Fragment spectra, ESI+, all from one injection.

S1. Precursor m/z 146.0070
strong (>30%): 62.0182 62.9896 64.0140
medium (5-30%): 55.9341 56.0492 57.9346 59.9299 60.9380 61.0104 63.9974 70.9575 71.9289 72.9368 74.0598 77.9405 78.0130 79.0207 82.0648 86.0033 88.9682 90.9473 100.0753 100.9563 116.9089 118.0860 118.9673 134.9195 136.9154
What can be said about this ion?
Formula: undetermined. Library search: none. Retention time: 1.0 min.

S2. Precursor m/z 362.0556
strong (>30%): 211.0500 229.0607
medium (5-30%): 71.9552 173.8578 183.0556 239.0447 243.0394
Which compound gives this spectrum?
Formula: undetermined. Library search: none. Retention time: 3.1 min.

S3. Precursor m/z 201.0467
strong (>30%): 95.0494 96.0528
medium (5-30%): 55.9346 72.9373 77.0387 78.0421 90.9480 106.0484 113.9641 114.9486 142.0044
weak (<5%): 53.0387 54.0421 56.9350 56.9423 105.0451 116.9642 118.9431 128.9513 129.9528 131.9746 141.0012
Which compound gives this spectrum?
Formula: undetermined. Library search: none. Retention time: 3.5 min.

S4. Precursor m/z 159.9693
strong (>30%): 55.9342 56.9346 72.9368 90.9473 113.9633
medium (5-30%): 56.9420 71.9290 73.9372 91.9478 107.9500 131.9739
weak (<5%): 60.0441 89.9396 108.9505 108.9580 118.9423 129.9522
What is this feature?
Likely inorganic or metal-containing ion. Retention time: 0.8 min.

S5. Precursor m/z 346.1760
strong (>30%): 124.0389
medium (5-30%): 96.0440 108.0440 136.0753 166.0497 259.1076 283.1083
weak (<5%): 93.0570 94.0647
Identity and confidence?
Likely formula C18H20N2O4 ([M+NH4]+, ion C18H24N3O4+). Likely class: Benzene and substituted derivatives. Retention time: 4.5 min.
Annotated peaks: 283.1083 C16H15N2O3+ | 259.1076 C14H15N2O3+ | 166.0497 C8H8NO3+ | 136.0753 C8H10NO+ | 124.0389 C6H6NO2+ | 108.0440 C6H6NO+ | 96.0440 C5H6NO+

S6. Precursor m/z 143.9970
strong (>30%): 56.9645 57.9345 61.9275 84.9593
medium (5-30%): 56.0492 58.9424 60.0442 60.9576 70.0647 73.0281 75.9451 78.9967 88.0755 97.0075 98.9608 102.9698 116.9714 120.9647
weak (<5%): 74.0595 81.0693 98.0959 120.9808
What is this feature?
Likely inorganic or metal-containing ion. Retention time: 6.8 min.

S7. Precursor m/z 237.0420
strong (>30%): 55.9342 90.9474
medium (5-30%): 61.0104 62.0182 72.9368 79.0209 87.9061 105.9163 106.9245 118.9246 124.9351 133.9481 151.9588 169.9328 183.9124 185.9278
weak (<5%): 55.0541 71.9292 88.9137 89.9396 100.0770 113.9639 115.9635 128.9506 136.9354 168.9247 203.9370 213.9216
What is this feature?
Ion formula C7H10N4NaO2S+; adduct and structure open. Another ion of the same compound would help confirm this. Much of the strong signal is not assigned to this ion. Retention time: 1.2 min.

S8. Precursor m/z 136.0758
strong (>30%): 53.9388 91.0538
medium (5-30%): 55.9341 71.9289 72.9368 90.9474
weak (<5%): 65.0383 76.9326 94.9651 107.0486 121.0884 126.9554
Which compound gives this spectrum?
Ion formula C8H10NO+; adduct and structure open. May be an in-source fragment. Much of the strong signal is not assigned to this ion. Retention time: 3.7 min.

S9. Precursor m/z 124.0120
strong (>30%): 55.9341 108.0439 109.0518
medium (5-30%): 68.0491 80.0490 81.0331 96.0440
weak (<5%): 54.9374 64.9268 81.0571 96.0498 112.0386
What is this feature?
Formula: undetermined. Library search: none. Retention time: 2.4 min.

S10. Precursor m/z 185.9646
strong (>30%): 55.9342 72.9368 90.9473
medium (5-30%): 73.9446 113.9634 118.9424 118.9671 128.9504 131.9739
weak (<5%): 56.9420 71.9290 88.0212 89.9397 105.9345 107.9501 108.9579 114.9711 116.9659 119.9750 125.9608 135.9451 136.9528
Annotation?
Likely inorganic or metal-containing ion. Retention time: 1.2 min.

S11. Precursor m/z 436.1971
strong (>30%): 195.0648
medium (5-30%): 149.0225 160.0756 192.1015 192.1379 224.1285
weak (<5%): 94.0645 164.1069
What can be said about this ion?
Likely formula C22H29NO8 ([M+H]+, ion C22H30NO8+). Retention time: 6.0 min.
Annotated peaks: 224.1285 C12H18NO3+ | 195.0648 C10H11O4+ | 192.1379 C12H18NO+ | 192.1015 C11H14NO2+ | 164.1069 C10H14NO+ | 160.0756 C10H10NO+ | 149.0225 C8H5O3+ | 94.0645 C6H8N+

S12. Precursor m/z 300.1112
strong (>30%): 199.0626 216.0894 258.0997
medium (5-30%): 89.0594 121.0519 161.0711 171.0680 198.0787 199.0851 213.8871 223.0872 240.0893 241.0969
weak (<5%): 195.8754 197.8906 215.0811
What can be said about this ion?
Precursor loses C2H2O to 258.0997, C2H4O2 to 240.0893, C5H7NO3 to 171.0680. Formula: undetermined. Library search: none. Retention time: 3.6 min.

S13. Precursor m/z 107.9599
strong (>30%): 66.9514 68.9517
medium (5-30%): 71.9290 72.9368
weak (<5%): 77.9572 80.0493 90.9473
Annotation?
Likely inorganic or metal-containing ion. Retention time: 0.7 min.

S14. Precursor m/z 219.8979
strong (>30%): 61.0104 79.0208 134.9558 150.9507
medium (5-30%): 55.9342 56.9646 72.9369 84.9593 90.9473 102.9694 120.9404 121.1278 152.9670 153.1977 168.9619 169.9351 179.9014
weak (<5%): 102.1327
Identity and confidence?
Likely inorganic or metal-containing ion. Retention time: 1.2 min.

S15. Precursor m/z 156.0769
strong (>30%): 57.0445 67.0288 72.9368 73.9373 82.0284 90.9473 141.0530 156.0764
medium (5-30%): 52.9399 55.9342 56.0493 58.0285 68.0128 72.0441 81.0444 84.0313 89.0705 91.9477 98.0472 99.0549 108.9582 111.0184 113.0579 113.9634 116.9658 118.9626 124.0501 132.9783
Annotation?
Likely formula C6H9N3O2 ([M+H]+, ion C6H10N3O2+). Retention time: 2.4 min.
Annotated peaks: 156.0764 precursor | 141.0530 C5H7N3O2+• | 124.0501 C5H6N3O+ | 111.0184 C4H3N2O2+ | 99.0549 C4H7N2O+ | 89.0705 C3H9N2O+ | 82.0284 C4H4NO+ | 81.0444 C4H5N2+ | 72.0441 C3H6NO+ | 68.0128 C3H2NO+ | 67.0288 C3H3N2+ | 58.0285 C2H4NO+ | 57.0445 C2H5N2+ | 56.0493 C3H6N+
Possible structures for C6H9N3O2 [M+H]+ (probability): 4-Amino-2,6-dimethoxypyrimidine, COc1cc(N)nc(OC)n1 26% | 4-amino-6-methoxy-1-methylpyrimidin-2-one, COc1cc(N)nc(=O)n1C 7% | 6-amino-2-methoxy-3-methylpyrimidin-4-one, COc1nc(N)cc(=O)n1C 5% | none of these 62%

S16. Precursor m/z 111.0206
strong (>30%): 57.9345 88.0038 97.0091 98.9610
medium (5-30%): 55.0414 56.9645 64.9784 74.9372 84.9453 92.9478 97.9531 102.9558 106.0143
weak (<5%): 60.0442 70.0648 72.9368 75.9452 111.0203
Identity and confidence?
Likely inorganic or metal-containing ion. Retention time: 5.1 min.

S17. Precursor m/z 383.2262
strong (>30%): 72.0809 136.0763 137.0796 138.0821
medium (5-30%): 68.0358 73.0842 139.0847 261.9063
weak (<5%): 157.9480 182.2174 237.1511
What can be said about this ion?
Formula: undetermined. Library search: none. Retention time: 3.7 min.

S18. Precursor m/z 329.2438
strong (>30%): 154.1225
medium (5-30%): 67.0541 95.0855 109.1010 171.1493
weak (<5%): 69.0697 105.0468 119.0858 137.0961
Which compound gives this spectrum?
Ion formula probably C17H33N2O4+. Retention time: 5.7 min.
Annotated peaks: 171.1493 C9H19N2O+ | 154.1225 C9H16NO+ | 137.0961 C9H13O+ | 109.1010 C8H13+ | 95.0855 C7H11+ | 67.0541 C5H7+

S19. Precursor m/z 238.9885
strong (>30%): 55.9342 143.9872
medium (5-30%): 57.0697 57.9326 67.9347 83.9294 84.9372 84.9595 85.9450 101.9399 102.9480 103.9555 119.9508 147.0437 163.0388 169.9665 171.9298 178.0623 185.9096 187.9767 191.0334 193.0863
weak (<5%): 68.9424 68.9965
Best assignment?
Likely inorganic or metal-containing ion. Retention time: 0.8 min.

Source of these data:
Sample metadata: run type: standard; method: Orbitrap ID-X, LC-MS/MS
Project: MZmine-GNPS FBMN-IIMN Workshop Prague 2021 Raw and Processeed Data
Accession: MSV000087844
